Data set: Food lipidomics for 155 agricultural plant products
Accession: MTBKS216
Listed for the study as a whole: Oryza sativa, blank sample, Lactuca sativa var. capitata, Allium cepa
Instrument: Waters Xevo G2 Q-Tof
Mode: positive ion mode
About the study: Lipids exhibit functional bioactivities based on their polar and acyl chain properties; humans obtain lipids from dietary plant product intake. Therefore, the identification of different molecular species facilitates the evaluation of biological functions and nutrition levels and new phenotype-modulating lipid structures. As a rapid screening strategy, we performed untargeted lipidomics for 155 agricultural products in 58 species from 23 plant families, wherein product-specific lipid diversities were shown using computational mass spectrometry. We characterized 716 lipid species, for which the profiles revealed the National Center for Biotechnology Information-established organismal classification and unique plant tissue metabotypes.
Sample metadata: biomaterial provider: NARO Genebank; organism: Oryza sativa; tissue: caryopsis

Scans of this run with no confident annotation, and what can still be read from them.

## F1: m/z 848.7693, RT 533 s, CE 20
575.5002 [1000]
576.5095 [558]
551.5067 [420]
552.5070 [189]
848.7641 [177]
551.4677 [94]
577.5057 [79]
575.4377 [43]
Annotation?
Ion formula C53H102NO6+; adduct and structure open. This scan alone may not settle the call.

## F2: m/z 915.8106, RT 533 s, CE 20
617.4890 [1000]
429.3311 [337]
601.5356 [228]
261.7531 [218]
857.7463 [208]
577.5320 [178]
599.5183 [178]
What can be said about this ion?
Ion formula C57H107N2O6+; adduct and structure open. This ion alone may not settle the call.

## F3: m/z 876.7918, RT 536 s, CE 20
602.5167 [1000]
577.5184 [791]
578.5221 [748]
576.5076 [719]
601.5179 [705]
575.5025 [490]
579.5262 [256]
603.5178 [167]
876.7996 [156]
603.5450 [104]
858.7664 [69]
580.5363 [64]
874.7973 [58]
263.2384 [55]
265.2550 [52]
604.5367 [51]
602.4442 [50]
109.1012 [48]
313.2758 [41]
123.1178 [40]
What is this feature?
Ion formula C55H104NO6+; adduct and structure open. The selected precursor is its M+2 isotope peak.

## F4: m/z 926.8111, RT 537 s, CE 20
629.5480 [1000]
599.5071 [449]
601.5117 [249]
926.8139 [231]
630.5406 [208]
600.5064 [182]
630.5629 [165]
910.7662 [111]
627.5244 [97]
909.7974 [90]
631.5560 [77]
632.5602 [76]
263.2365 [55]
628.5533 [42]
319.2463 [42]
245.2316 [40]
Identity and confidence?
Ion formula C59H108NO6+; adduct and structure open. This scan alone may not settle the call.

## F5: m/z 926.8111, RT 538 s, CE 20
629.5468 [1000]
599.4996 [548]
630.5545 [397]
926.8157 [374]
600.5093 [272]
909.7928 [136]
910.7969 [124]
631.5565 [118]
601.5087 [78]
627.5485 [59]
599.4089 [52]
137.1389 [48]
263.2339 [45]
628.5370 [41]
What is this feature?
Ion formula C59H108NO6+; adduct and structure open. This scan alone may not settle the call.

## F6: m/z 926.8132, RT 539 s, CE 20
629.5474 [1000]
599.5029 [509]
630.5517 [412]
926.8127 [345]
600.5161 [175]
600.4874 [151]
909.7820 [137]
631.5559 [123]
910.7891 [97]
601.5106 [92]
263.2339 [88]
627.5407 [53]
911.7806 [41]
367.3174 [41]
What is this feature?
Ion formula C59H108NO6+; adduct and structure open. This scan alone may not settle the call.

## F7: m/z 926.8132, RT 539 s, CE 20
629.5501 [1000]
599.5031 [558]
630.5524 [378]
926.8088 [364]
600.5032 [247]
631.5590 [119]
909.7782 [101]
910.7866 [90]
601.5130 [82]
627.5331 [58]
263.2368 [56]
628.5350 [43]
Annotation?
Ion formula C59H108NO6+; adduct and structure open. This scan alone may not settle the call.

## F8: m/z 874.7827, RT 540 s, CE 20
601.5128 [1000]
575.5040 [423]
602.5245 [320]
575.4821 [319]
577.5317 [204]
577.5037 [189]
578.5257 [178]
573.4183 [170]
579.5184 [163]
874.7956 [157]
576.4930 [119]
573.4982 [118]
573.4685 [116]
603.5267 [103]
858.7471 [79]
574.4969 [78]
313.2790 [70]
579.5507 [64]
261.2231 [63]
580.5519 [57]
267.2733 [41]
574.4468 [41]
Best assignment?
Ion formula C55H104NO6+; adduct and structure open.

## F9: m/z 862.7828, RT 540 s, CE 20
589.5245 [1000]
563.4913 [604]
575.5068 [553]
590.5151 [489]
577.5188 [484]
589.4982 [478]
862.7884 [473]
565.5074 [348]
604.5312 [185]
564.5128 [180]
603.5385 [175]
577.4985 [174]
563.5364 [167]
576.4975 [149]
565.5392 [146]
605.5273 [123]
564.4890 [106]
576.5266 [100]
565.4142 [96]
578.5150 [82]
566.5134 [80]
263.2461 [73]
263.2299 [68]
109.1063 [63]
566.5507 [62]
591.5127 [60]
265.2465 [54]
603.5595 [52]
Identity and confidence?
Tentative composition C54H104NO6+. Class: Glycerolipids.
Assigned peaks: 563.4913: C35H65NO4+•; 575.5068: C37H67O4+; 576.5266: C33H70NO6+; 578.5150: C36H68NO4+; 589.5245: C38H69O4+; 590.5151: C37H68NO4+; 603.5385: C39H71O4+; 603.5595: C36H75O6+; 604.5312: C38H70NO4+; 862.7884: C54H104NO6+ precursor

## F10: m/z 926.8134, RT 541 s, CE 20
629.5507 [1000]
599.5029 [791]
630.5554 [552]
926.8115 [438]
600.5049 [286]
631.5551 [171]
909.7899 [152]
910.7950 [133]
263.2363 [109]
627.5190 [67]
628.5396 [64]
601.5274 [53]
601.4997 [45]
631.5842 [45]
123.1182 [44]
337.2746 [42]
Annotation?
Ion formula C59H108NO6+; adduct and structure open. This scan alone may not settle the call.

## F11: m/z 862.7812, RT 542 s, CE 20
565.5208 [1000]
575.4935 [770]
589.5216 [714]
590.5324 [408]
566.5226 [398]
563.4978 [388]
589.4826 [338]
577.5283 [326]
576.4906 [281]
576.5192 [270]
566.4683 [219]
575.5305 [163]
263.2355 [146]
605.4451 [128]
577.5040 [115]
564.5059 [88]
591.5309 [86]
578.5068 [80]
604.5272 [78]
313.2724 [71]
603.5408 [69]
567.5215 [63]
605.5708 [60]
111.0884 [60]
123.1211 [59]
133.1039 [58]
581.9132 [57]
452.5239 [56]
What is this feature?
Ion formula C54H104NO6+; adduct and structure open. Class: Glycerolipids. This scan alone may not settle the call.
Assigned peaks: 452.5239: C31H66N+; 563.4978: C35H65NO4+•; 564.5059: C35H66NO4+; 565.5208: C36H69O4+; 575.4935: C36H65NO4+•; 575.5305: C34H71O6+; 589.5216: C38H69O4+; 590.5324: C38H70O4+•; 603.5408: C39H71O4+

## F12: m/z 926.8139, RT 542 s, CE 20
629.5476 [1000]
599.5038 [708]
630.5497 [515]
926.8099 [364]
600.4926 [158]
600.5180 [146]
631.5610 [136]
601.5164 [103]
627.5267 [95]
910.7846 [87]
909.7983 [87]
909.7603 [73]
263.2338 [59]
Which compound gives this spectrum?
Ion formula C59H108NO6+; adduct and structure open. Class: Glycerolipids.
Assigned peaks: 599.5038: C39H67O4+; 600.5180: C39H68O4+•; 630.5497: C40H72NO4+; 631.5610: C40H73NO4+•; 909.7983: C59H105O6+ (NH3 lost)

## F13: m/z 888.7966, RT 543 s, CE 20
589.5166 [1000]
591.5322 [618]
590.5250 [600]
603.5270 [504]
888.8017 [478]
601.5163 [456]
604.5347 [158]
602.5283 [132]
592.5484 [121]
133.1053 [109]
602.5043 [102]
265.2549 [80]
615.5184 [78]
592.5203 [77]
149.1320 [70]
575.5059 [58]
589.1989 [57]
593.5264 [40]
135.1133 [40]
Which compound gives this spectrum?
Ion formula C56H106NO6+; adduct and structure open. This scan alone may not settle the call.

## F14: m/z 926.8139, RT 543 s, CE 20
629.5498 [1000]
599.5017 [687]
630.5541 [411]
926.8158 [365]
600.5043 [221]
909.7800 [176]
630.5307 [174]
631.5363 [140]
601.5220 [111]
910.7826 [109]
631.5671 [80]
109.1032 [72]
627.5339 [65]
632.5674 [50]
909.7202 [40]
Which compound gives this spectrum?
Ion formula C59H108NO6+; adduct and structure open. This scan alone may not settle the call.

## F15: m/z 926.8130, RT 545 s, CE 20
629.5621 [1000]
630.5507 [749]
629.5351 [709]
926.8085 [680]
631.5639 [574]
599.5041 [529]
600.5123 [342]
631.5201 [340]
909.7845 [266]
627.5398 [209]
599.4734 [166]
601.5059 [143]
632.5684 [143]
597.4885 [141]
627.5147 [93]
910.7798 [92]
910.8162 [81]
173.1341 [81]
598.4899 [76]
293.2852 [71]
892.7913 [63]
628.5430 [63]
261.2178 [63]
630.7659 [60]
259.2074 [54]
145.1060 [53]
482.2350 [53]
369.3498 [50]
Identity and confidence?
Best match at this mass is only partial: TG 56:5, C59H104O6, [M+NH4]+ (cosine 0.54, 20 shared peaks). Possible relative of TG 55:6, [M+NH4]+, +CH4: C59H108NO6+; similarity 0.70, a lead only. No confident formula. Low-mass fragments fit 173.1341 C13H17+.

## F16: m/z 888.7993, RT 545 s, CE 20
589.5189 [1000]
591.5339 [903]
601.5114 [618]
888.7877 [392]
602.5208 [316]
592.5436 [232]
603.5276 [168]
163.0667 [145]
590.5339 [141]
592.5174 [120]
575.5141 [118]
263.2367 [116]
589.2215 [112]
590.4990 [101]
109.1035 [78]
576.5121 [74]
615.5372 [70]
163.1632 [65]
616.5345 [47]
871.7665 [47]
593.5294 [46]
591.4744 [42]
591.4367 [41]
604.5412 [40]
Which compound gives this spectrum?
Ion formula C56H106NO6+; adduct and structure open. This scan alone may not settle the call.

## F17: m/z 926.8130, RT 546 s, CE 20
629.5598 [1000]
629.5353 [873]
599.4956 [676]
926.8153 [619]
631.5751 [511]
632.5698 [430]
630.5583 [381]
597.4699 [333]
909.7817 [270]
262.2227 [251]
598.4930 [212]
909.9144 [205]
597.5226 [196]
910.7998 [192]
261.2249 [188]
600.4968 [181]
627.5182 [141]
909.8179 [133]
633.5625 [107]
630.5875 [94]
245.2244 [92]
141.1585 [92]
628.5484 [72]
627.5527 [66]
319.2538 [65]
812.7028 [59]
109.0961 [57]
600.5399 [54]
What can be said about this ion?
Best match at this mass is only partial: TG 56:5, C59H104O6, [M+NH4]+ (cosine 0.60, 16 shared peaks). No confident formula.

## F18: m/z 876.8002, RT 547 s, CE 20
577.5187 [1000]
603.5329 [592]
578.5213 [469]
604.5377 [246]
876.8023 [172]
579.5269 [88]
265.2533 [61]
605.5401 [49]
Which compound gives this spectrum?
Ion formula C55H106NO6+; adduct and structure open.

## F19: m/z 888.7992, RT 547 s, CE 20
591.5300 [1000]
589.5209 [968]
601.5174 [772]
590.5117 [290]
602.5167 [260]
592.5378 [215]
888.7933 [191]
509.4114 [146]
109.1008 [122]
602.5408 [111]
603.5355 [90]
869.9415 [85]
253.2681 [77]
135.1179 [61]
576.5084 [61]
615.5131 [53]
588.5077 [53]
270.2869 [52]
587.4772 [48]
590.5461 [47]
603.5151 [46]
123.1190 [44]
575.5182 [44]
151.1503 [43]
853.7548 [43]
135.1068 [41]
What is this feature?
Tentative composition C56H106NO6+. This scan alone may not settle the call.
